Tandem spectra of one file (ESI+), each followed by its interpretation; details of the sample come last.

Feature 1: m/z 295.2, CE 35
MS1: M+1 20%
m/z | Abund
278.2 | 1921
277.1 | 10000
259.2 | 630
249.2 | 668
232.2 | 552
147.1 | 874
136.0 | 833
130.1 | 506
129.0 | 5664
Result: Ion formula probably C15H23N2O4+. This spectrum alone may not be enough to confirm it. Elutes at 2016 s.

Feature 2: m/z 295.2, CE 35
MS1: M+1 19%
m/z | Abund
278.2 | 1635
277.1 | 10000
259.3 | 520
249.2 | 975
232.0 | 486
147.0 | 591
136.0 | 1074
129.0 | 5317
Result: Ion formula probably C15H23N2O4+. This spectrum alone may not be enough to confirm it. Elutes at 2017 s.
Chance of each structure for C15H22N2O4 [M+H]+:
- H-Tyr-Ile-OH, CCC(C)C(NC(=O)C(N)Cc1ccc(O)cc1)C(=O)O 0.18
- H-Tyr-Leu-OH, CC(C)CC(NC(=O)C(N)Cc1ccc(O)cc1)C(=O)O 0.04
- none of these 0.78

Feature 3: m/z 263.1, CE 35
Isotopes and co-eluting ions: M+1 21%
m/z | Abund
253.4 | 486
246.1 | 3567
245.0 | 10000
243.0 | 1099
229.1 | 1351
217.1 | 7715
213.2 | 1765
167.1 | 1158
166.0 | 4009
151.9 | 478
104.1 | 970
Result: Ion formula probably C14H19N2O3+. This spectrum alone may not be enough to confirm it. Elutes at 2040 s.

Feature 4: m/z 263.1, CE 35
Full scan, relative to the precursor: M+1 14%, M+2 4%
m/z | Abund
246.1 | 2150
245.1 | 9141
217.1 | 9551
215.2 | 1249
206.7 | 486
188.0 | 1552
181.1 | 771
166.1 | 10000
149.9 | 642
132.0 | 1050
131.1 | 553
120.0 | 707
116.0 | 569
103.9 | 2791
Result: Ion formula probably C14H19N2O3+. This spectrum alone may not be enough to confirm it. Elutes at 2062 s.

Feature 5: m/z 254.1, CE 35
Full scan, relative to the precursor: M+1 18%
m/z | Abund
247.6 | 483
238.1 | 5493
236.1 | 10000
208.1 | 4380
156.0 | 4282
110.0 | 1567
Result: Ion formula probably C12H20N3O3+. This spectrum alone may not be enough to confirm it. Elutes at 2075 s.

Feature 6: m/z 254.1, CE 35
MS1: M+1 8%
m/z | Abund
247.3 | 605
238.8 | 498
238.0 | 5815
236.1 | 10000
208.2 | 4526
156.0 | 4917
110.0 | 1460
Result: Ion formula probably C12H20N3O3+. This spectrum alone may not be enough to confirm it. Elutes at 2076 s.

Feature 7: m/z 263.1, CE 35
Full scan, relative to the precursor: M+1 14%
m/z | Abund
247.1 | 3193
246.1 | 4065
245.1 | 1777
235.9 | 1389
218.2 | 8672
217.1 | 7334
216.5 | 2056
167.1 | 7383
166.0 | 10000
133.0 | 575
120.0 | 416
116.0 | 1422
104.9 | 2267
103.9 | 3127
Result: Ion formula probably C14H19N2O3+. This spectrum alone may not be enough to confirm it. Elutes at 2082 s.

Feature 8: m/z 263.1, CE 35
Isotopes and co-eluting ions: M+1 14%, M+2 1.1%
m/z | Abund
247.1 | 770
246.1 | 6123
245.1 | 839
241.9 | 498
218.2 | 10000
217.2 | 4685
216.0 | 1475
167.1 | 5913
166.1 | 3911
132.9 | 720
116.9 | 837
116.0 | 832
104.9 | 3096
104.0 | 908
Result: Ion formula probably C14H19N2O3+. This spectrum alone may not be enough to confirm it. Elutes at 2083 s.

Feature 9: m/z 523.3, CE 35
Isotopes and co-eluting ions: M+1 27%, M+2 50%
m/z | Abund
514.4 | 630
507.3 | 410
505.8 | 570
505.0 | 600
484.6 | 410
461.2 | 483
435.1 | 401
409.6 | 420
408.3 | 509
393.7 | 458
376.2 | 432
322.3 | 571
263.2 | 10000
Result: Ion formula probably C24H43O12+. This spectrum alone may not be enough to confirm it. Elutes at 2084 s.

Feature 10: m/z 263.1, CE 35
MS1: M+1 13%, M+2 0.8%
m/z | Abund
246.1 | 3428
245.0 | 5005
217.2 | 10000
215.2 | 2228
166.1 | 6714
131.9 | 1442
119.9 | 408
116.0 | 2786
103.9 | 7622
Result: Ion formula probably C14H19N2O3+. This spectrum alone may not be enough to confirm it. Elutes at 2090 s.

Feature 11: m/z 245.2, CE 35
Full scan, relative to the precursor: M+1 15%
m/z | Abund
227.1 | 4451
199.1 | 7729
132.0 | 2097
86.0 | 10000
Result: Ion formula probably C12H25N2O3+. This spectrum alone may not be enough to confirm it. Elutes at 2109 s.

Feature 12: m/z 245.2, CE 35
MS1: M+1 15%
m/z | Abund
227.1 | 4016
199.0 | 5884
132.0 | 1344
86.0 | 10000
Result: Ion formula probably C12H25N2O3+. This spectrum alone may not be enough to confirm it. Elutes at 2111 s.

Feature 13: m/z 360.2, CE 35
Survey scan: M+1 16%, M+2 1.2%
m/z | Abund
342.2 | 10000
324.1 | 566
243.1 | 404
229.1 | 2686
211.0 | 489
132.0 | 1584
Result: Ion formula probably C16H30N3O6+. This spectrum alone may not be enough to confirm it. Elutes at 2145 s.

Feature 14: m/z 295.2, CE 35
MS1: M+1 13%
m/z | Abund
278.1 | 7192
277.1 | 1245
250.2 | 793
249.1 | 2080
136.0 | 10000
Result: Ion formula probably C15H23N2O4+. This spectrum alone may not be enough to confirm it. Elutes at 2145 s.

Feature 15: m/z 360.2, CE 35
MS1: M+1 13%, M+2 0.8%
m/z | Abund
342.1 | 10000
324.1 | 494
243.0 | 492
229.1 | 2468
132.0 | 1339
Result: Ion formula probably C16H30N3O6+. This spectrum alone may not be enough to confirm it. Elutes at 2148 s.

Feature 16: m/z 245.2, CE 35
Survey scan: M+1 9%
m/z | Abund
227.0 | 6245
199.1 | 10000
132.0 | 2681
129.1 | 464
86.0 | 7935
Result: Ion formula probably C12H25N2O3+. This spectrum alone may not be enough to confirm it. Elutes at 2180 s.

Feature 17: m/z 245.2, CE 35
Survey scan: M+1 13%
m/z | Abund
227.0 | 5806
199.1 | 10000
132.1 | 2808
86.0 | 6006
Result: Ion formula probably C12H25N2O3+. This spectrum alone may not be enough to confirm it. Elutes at 2181 s.

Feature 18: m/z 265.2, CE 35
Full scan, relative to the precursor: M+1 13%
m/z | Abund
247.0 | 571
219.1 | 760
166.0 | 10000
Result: Ion formula probably C14H21N2O3+. This spectrum alone may not be enough to confirm it. Elutes at 2195 s.

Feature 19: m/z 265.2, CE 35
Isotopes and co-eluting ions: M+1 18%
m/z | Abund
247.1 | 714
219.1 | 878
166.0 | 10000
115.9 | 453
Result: Ion formula probably C14H21N2O3+. This spectrum alone may not be enough to confirm it. Elutes at 2197 s.

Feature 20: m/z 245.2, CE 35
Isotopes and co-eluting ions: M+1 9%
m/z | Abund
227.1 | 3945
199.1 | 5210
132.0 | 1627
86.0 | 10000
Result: Ion formula probably C12H25N2O3+. This spectrum alone may not be enough to confirm it. Elutes at 2203 s.

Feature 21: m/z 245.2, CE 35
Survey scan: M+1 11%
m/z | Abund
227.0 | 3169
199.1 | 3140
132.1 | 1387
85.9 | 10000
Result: Ion formula probably C12H25N2O3+. This spectrum alone may not be enough to confirm it. Elutes at 2206 s.

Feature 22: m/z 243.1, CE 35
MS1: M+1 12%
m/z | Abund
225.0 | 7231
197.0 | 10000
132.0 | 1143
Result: Ion formula probably C11H19N2O4+. This spectrum alone may not be enough to confirm it. Elutes at 2432 s.

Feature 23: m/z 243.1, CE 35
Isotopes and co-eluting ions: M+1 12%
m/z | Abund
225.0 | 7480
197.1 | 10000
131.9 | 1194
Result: Ion formula probably C11H19N2O4+. This spectrum alone may not be enough to confirm it. Elutes at 2433 s.

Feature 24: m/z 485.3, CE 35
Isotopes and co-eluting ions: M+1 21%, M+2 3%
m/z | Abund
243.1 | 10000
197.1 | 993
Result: Ion formula probably C22H37N4O8+. This spectrum alone may not be enough to confirm it. Elutes at 2433 s.

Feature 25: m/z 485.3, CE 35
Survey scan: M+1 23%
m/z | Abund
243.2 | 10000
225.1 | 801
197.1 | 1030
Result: Ion formula probably C22H37N4O8+. This spectrum alone may not be enough to confirm it. Elutes at 2435 s.

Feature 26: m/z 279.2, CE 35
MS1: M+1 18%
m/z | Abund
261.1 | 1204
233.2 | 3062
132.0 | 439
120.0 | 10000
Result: Ion C15H23N2O3+, likely [M+H]+ of C15H22N2O3; structure open. This spectrum alone may not be enough to confirm it. Elutes at 2435 s.

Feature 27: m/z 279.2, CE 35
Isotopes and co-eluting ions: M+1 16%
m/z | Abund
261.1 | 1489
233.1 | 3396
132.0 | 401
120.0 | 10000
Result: Ion formula probably C15H23N2O3+. This spectrum alone may not be enough to confirm it. Elutes at 2437 s.

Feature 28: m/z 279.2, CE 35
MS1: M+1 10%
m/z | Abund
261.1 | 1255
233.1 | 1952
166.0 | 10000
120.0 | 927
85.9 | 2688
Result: Ion formula probably C15H23N2O3+. This spectrum alone may not be enough to confirm it. Elutes at 2461 s.

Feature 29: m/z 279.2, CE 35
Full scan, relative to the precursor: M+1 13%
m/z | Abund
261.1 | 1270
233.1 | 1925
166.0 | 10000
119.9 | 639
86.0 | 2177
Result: Ion formula probably C15H23N2O3+. This spectrum alone may not be enough to confirm it. Elutes at 2463 s.

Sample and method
Listed for the study as a whole: food metagenome, blank sample
Acquired on: LTQ-FT (Thermo Fisher Scientific)
Sample: organism: food metagenome; food: Cheese (Parmesan)
Project: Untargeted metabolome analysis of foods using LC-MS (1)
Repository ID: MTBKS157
